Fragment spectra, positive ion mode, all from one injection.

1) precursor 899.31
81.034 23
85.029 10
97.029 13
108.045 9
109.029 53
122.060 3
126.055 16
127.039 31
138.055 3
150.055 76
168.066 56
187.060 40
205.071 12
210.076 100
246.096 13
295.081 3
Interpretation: By mass alone: 168.066 C8H10NO3+, 127.039 C6H7O3+, 126.055 C6H8NO2+, 109.029 C6H5O2+, 81.034 C5H5O+. No formula scored well. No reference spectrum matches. RT = 215 s

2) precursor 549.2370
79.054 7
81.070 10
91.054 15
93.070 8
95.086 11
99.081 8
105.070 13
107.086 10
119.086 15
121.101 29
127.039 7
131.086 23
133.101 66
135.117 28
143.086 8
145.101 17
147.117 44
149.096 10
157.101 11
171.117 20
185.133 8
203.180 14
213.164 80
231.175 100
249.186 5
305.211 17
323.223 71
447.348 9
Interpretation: By mass alone: 171.117 C13H15+, 147.117 C11H15+, 135.117 C10H15+, 131.086 C10H11+, 121.101 C9H13+. No formula scored well. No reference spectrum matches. RT = 508 s

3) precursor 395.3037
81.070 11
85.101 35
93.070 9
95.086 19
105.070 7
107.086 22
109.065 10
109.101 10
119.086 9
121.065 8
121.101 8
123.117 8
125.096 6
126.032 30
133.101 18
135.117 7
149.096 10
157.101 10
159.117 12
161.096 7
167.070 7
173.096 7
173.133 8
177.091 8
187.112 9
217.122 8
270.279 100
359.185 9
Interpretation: By mass alone: 109.065 C7H9O+, 107.086 C8H11+, 95.086 C7H11+, 85.101 C6H13+, 81.070 C6H9+. No formula scored well. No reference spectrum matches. RT = 550 s

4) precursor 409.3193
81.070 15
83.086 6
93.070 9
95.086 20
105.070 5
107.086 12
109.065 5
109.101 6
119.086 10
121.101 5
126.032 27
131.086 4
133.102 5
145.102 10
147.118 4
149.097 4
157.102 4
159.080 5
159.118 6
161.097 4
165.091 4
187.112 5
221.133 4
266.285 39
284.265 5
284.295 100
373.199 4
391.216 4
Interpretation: By mass alone: 119.086 C9H11+, 107.086 C8H11+, 95.086 C7H11+, 93.070 C7H9+, 81.070 C6H9+. No formula scored well. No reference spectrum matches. RT = 553 s

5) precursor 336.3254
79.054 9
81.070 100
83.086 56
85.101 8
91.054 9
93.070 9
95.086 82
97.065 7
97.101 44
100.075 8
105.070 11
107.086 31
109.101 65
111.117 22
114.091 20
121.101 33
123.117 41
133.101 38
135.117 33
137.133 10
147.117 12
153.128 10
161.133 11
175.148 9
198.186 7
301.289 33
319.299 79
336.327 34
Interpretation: By mass alone: 109.101 C8H13+, 97.101 C7H13+, 95.086 C7H11+, 83.086 C6H11+, 81.070 C6H9+. No formula scored well. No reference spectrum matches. RT = 678 s

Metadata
Source given for the study: environmental samples
Instrument: Q Exactive
Extract: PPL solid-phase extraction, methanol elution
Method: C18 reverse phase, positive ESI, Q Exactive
Material: seawater dissolved organic matter
Latitude and longitude as deposited: 34.85 N, 121.47 W
Dataset: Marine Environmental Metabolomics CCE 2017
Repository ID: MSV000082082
